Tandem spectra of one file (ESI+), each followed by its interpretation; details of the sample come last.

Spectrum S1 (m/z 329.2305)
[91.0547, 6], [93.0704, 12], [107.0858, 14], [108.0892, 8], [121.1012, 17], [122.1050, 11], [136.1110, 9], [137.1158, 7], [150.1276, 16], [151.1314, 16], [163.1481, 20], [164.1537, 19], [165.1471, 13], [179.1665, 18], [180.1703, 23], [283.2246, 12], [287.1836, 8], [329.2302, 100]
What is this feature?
Ion formula C21H30NO2+; adduct and structure open. The selected precursor is its M+1 isotope peak. Retention 4.7 min.

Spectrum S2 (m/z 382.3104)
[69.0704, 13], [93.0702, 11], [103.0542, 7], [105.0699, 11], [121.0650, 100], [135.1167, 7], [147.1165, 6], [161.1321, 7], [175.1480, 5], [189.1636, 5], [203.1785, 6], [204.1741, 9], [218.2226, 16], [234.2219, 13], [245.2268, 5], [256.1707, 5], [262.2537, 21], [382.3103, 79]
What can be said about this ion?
Ion C26H40NO+, likely [M+H]+ of C26H39NO; structure open. (p = 0.72). Retention 4.7 min.
Peak formulas, by exact mass: m/z 382.3103 C26H40NO+ precursor; m/z 262.2537 C18H32N+; m/z 256.1707 C17H22NO+; m/z 245.2268 C18H29+; m/z 234.2219 C16H28N+; m/z 189.1636 C14H21+; m/z 175.1480 C13H19+; m/z 161.1321 C12H17+; m/z 147.1165 C11H15+; m/z 135.1167 C10H15+; m/z 121.0650 C8H9O+; m/z 105.0699 C8H9+; m/z 103.0542 C8H7+; m/z 93.0702 C7H9+; m/z 69.0704 C5H9+

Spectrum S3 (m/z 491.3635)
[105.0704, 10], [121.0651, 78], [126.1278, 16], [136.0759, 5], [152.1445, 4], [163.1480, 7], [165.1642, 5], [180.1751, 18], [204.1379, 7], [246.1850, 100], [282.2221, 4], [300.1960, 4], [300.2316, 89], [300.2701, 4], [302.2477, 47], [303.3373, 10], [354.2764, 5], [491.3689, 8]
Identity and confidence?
The ion at 246.1850 would be the monomer if this is a proton-bound dimer. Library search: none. Formula: undetermined. By mass alone: 126.1278 C8H16N+, 121.0651 C8H9O+, 105.0704 C8H9+. Retention 4.8 min.

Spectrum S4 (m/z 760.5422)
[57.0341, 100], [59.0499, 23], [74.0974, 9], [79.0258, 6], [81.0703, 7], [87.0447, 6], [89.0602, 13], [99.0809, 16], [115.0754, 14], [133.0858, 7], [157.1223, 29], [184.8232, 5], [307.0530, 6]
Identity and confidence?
Tentative composition C37H78NO14+. (p = 0.70). Retention 4.8 min.
Peak formulas, by exact mass: m/z 157.1223 C9H17O2+; m/z 133.0858 C6H13O3+; m/z 115.0754 C6H11O2+; m/z 99.0809 C6H11O+; m/z 89.0602 C4H9O2+; m/z 87.0447 C4H7O2+; m/z 81.0703 C6H9+; m/z 59.0499 C3H7O+; m/z 57.0341 C3H5O+

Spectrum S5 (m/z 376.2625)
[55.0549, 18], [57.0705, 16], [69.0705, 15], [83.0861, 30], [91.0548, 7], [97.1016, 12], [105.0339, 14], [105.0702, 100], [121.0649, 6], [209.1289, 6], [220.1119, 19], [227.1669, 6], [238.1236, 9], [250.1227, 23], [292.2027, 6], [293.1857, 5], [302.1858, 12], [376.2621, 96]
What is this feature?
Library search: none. Ranked ion formulas (unconfirmed): C26H34NO+ 0.11. By mass alone: 121.0649 C8H9O+, 105.0702 C8H9+, 97.1016 C7H13+, 91.0548 C7H7+, 83.0861 C6H11+, 69.0705 C5H9+, 57.0705 C4H9+. Retention 4.8 min.

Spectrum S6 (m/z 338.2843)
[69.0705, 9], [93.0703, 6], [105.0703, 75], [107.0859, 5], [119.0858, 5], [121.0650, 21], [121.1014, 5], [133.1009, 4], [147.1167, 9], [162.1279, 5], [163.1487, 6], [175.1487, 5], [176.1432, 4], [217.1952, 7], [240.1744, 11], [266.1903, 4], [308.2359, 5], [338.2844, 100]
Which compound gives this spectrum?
Ion C24H36N+, likely [M+H]+ of C24H35N; structure open. (p = 0.85). Retention 4.8 min.
Peak formulas, by exact mass: m/z 338.2844 C24H36N+ precursor; m/z 266.1903 C19H24N+ (C5H12 lost); m/z 240.1744 C17H22N+ (C7H14 lost); m/z 217.1952 C16H25+; m/z 176.1432 C12H18N+; m/z 175.1487 C13H19+; m/z 163.1487 C12H19+; m/z 162.1279 C11H16N+; m/z 147.1167 C11H15+; m/z 133.1009 C10H13+; m/z 121.1014 C9H13+; m/z 119.0858 C9H11+; m/z 107.0859 C8H11+; m/z 105.0703 C8H9+; m/z 93.0703 C7H9+; m/z 69.0705 C5H9+

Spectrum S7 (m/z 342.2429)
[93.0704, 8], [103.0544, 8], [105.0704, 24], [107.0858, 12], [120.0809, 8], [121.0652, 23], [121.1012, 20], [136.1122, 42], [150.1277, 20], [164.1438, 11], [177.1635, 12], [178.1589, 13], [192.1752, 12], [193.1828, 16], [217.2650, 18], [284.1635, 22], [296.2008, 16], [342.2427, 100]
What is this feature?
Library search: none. Ranked ion formulas (unconfirmed): C22H32NO2+ 0.78. The first would be C22H31NO2 as [M+H]+. Under C22H32NO2+: fragment formulas: 296.2008 C20H26NO+, 192.1752 C13H22N+, 178.1589 C12H20N+, 177.1635 C13H21+, 164.1438 C11H18N+, 150.1277 C10H16N+, 136.1122 C9H14N+, 121.1012 C9H13+, 121.0652 C8H9O+, 120.0809 C8H10N+, 107.0858 C8H11+, 105.0704 C8H9+, 103.0544 C8H7+, 93.0704 C7H9+. Mass differences fit C2H6O to 296.2008. Retention 4.8 min.

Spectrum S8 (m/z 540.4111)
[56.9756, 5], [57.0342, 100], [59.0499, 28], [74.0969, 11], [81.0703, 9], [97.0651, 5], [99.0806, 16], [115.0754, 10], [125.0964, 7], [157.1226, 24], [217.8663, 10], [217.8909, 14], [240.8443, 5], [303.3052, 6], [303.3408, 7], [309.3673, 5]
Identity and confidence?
Ion C27H58NO9+, likely [M+NH4]+ of C27H54O9; structure open. Class: Organooxygen compounds. (p = 0.85). Retention 4.8 min.
Candidates for C27H54O9 [M+NH4]+, with the chance of each: C=CCOCC(C)OCC(C)OCC(C)OCC(C)OCC(C)OCC(C)OCC(C)OCC(C)O (in silico), p=19%; C=CCOC(C)COC(C)COC(C)COC(C)COC(C)COC(C)COC(C)COC(C)CO (in silico), p=3%; not listed, p=78%
Peak formulas, by exact mass: m/z 157.1226 C9H17O2+; m/z 125.0964 C8H13O+; m/z 115.0754 C6H11O2+; m/z 99.0806 C6H11O+; m/z 97.0651 C6H9O+; m/z 81.0703 C6H9+; m/z 59.0499 C3H7O+; m/z 57.0342 C3H5O+

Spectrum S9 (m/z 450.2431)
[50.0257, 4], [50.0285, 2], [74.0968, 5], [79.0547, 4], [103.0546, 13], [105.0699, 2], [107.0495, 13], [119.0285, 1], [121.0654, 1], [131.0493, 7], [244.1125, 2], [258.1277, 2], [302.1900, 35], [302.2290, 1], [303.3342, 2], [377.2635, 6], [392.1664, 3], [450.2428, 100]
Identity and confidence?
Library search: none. Formula: undetermined. By mass alone: 107.0495 C7H7O+, 105.0699 C8H9+, 103.0546 C8H7+, 79.0547 C6H7+, 74.0968 C4H12N+. Retention 4.8 min.

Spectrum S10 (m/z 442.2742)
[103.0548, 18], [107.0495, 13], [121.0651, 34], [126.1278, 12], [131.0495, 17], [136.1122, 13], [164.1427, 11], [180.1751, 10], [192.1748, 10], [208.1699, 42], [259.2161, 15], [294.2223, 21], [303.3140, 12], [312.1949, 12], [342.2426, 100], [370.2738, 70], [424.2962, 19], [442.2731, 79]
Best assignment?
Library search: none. Formula: undetermined. By mass alone: 136.1122 C9H14N+, 126.1278 C8H16N+, 121.0651 C8H9O+, 107.0495 C7H7O+, 103.0548 C8H7+. Retention 4.8 min.

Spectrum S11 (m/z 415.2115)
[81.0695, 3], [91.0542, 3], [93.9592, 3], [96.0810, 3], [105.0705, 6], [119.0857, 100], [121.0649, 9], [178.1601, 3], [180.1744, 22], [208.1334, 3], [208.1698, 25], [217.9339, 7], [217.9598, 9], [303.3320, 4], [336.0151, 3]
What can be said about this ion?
Tentative composition C24H31O6+. (p = 0.71). Retention 4.8 min.
Candidates, with the chance of each: Schizandrin, COc1cc2c(c(OC)c1OC)-c1c(cc(OC)c(OC)c1OC)CC(C)(O)C(C)C2 as [M+H-H2O]+, p=24%; CCc1ccc(C2OC3COC(c4ccc(CC)cc4)OC3C(C(O)CO)O2)cc1 as [M+H]+, p=5%; Dimethyldibenzylidene sorbitol, Cc1ccc(C2OC3COC(c4ccc(C)c(C)c4)OC3C(C(O)CO)O2)cc1C as [M+H]+, p=5%; not listed, p=66%
Peak formulas, by exact mass: m/z 121.0649 C8H9O+; m/z 119.0857 C9H11+; m/z 105.0705 C8H9+

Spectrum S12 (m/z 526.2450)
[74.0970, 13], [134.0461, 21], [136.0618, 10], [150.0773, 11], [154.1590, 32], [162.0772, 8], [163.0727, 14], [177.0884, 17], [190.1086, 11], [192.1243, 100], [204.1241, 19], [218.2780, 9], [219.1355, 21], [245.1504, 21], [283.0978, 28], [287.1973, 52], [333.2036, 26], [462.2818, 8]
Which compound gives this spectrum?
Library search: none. Formula: undetermined. By mass alone: 154.1590 C10H20N+, 136.0618 C5H6N5+, 134.0461 C5H4N5+, 74.0970 C4H12N+. Retention 4.8 min.

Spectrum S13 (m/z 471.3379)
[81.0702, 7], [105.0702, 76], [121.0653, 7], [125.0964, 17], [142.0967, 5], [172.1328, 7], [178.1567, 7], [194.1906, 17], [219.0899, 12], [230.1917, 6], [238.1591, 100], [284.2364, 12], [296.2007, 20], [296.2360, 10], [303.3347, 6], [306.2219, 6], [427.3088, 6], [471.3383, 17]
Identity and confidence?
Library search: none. Formula: undetermined. By mass alone: 125.0964 C8H13O+, 121.0653 C8H9O+, 105.0702 C8H9+, 81.0702 C6H9+. Retention 4.8 min.

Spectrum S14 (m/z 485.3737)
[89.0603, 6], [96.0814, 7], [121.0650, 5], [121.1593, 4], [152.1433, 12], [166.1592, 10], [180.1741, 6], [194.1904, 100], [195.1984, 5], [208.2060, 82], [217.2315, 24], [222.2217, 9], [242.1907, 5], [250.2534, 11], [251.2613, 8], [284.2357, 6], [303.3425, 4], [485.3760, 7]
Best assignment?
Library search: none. Ranked ion formulas (unconfirmed): C30H49N2O3+ 0.68. The first would be C30H48N2O3 as [M+H]+. Under C30H49N2O3+: fragments: 250.2534 C17H32N+, 242.1907 C17H24N+, 222.2217 C15H28N+, 208.2060 C14H26N+, 194.1904 C13H24N+, 166.1592 C11H20N+, 152.1433 C10H18N+, 121.0650 C8H9O+, 96.0814 C6H10N+. Retention 4.8 min.

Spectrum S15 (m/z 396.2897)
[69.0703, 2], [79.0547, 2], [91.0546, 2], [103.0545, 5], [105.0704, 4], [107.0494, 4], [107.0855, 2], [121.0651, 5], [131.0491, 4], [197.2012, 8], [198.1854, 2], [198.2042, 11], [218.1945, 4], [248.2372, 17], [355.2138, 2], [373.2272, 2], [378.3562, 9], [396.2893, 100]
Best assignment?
Ion C26H38NO2+, likely [M+H]+ of C26H37NO2; structure open. (p = 0.78). Retention 4.8 min.
Peak formulas, by exact mass: m/z 396.2893 C26H38NO2+ precursor; m/z 248.2372 C17H30N+; m/z 198.1854 C12H24NO+; m/z 131.0491 C9H7O+; m/z 121.0651 C8H9O+; m/z 107.0855 C8H11+; m/z 107.0494 C7H7O+; m/z 105.0704 C8H9+; m/z 103.0545 C8H7+; m/z 91.0546 C7H7+; m/z 79.0547 C6H7+; m/z 69.0703 C5H9+

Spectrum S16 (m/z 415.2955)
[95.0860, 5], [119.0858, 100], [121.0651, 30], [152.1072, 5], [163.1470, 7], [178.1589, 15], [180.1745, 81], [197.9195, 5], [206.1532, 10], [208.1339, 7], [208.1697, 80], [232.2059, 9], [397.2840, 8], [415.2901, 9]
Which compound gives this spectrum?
Tentative composition C25H39N2O3+. (p = 0.83). Retention 4.8 min.
Peak formulas, by exact mass: m/z 232.2059 C16H26N+; m/z 208.1697 C13H22NO+; m/z 208.1339 C12H18NO2+; m/z 180.1745 C12H22N+; m/z 178.1589 C12H20N+; m/z 152.1072 C9H14NO+; m/z 121.0651 C8H9O+; m/z 119.0858 C9H11+; m/z 95.0860 C7H11+

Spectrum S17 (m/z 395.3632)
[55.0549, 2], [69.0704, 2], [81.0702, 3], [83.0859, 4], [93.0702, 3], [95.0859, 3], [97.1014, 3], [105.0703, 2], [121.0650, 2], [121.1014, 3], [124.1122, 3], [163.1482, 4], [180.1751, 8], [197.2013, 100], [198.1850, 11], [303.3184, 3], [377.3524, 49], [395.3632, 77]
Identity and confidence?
Tentative composition C24H47N2O2+. (p = 0.78). Retention 4.8 min.
Candidates for C24H46N2O2 [M+H]+, with the chance of each: 1,14-diazacyclohexacosane-2,15-dione, O=C1CCCCCCCCCCCNC(=O)CCCCCCCCCCCN1, p=35%; not listed, p=65%
Peak formulas, by exact mass: m/z 395.3632 C24H47N2O2+ precursor; m/z 198.1850 C12H24NO+; m/z 197.2013 C12H25N2+; m/z 180.1751 C12H22N+

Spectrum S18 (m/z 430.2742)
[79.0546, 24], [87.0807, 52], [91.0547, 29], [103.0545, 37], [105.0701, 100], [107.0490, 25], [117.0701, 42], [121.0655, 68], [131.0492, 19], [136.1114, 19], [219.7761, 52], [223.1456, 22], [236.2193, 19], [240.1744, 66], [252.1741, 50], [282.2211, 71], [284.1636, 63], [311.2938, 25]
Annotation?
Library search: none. Formula: undetermined. By mass alone: 131.0492 C9H7O+, 121.0655 C8H9O+, 117.0701 C9H9+, 107.0490 C7H7O+, 105.0701 C8H9+, 103.0545 C8H7+, 91.0547 C7H7+, 87.0807 C5H11O+, 79.0546 C6H7+. Retention 4.8 min.

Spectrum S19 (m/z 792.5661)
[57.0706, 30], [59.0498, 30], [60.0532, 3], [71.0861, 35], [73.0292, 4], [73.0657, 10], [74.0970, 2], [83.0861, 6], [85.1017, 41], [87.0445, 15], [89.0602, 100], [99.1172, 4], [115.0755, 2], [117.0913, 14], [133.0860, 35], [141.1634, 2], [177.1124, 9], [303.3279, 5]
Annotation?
[M+NH4]+ of C38H78O15; a weak lead is CCCCCCCCCCOCCOCCOCCOCCOCCOCCOCCOCCOCCOCCOCCOCCOCCOCCO or something close to it. (p = 0.70). Retention 4.9 min.
Candidates for C38H78O15 [M+NH4]+, with the chance of each: CCCCCCCCCCOCCOCCOCCOCCOCCOCCOCCOCCOCCOCCOCCOCCOCCOCCO, p=70%; not listed, p=30%
Peak formulas, by exact mass: m/z 177.1124 C8H17O4+; m/z 133.0860 C6H13O3+; m/z 117.0913 C6H13O2+; m/z 99.1172 C7H15+; m/z 89.0602 C4H9O2+; m/z 87.0445 C4H7O2+; m/z 85.1017 C6H13+; m/z 83.0861 C6H11+; m/z 73.0657 C4H9O+; m/z 73.0292 C3H5O2+; m/z 71.0861 C5H11+; m/z 59.0498 C3H7O+; m/z 57.0706 C4H9+

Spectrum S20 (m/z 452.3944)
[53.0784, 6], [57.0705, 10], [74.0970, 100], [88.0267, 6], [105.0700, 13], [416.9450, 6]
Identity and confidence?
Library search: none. Formula: undetermined. By mass alone: 105.0700 C8H9+, 74.0970 C4H12N+, 57.0705 C4H9+. Retention 4.9 min.

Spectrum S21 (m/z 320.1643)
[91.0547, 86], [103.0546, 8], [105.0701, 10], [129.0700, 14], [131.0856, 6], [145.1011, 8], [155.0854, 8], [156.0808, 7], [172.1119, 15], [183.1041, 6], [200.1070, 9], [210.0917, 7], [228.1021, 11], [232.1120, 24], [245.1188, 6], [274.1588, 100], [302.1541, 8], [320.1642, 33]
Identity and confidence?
Ion C21H22NO2+, likely [M+H]+ of C21H21NO2; structure open. (p = 0.84). Retention 4.9 min.
Peak formulas, by exact mass: m/z 320.1642 C21H22NO2+ precursor; m/z 302.1541 C21H20NO+ (H2O lost); m/z 274.1588 C20H20N+ (CH2O2 lost); m/z 232.1120 C17H14N+ (C4H8O2 lost); m/z 228.1021 C14H14NO2+ (C7H8 lost); m/z 210.0917 C14H12NO+; m/z 200.1070 C13H14NO+; m/z 172.1119 C12H14N+; m/z 156.0808 C11H10N+; m/z 155.0854 C12H11+; m/z 145.1011 C11H13+; m/z 131.0856 C10H11+; m/z 129.0700 C10H9+; m/z 105.0701 C8H9+; m/z 103.0546 C8H7+; m/z 91.0547 C7H7+

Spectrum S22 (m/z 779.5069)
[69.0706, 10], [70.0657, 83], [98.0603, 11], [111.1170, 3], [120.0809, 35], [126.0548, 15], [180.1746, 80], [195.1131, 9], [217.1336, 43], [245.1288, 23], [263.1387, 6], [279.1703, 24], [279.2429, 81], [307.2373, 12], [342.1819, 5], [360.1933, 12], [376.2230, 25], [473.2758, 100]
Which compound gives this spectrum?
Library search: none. Formula: undetermined. By mass alone: 126.0548 C6H8NO2+, 120.0809 C8H10N+, 98.0603 C5H8NO+, 70.0657 C4H8N+. Retention 4.9 min.

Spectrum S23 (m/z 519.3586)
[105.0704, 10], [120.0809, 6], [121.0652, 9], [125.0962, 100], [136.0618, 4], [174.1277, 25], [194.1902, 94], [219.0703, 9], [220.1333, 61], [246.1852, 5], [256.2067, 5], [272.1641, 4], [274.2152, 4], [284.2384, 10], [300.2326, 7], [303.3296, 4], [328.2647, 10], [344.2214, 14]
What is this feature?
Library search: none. Formula: undetermined. By mass alone: 174.1277 C12H16N+, 125.0962 C8H13O+, 121.0652 C8H9O+, 120.0809 C8H10N+, 105.0704 C8H9+. Retention 4.9 min.

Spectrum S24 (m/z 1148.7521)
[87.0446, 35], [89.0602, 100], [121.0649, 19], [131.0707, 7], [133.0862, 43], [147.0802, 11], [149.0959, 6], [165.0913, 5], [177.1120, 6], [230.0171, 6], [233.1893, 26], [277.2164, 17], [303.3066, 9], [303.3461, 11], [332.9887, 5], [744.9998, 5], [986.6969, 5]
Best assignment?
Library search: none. Formula: undetermined. By mass alone: 133.0862 C6H13O3+, 131.0707 C6H11O3+, 121.0649 C8H9O+, 89.0602 C4H9O2+, 87.0446 C4H7O2+. Retention 5.0 min.

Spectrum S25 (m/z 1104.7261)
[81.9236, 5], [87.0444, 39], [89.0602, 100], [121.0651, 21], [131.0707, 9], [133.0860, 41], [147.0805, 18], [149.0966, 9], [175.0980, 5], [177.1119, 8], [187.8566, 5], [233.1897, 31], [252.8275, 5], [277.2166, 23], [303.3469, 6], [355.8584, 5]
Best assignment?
[M+NH4]+ of C54H102O21; best candidate, uncertain: CC(C)(C)CC(C)(C)c1ccc(OCCOCCOCCOCCOCCOCCOCCOCCOCCOCCOCCOCCOCCOCCOCCOCCOCCOCCOCCOCCO)cc1. (p = 0.52). Retention 5.0 min.
Candidates for C54H102O21 [M+NH4]+, with the chance of each: CC(C)(C)CC(C)(C)c1ccc(OCCOCCOCCOCCOCCOCCOCCOCCOCCOCCOCCOCCOCCOCCOCCOCCOCCOCCOCCOCCO)cc1, p=52%; CCCCCCCCc1ccc(OCCOCCOCCOCCOCCOCCOCCOCCOCCOCCOCCOCCOCCOCCOCCOCCOCCOCCOCCOCCO)cc1, p=6%; not listed, p=42%
Peak formulas, by exact mass: m/z 277.2166 C18H29O2+; m/z 233.1897 C16H25O+; m/z 177.1119 C8H17O4+; m/z 149.0966 C10H13O+; m/z 147.0805 C10H11O+; m/z 133.0860 C6H13O3+; m/z 131.0707 C6H11O3+; m/z 121.0651 C8H9O+; m/z 89.0602 C4H9O2+; m/z 87.0444 C4H7O2+

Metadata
Species: Staphylococcus
Instrument: Q Exactive HF
Preparation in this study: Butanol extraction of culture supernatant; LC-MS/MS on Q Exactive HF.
Run details: medium: BHI
Study: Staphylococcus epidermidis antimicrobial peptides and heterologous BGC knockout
Tags: Antimicrobial Peptides, Non-targeted Metabolomics
Repository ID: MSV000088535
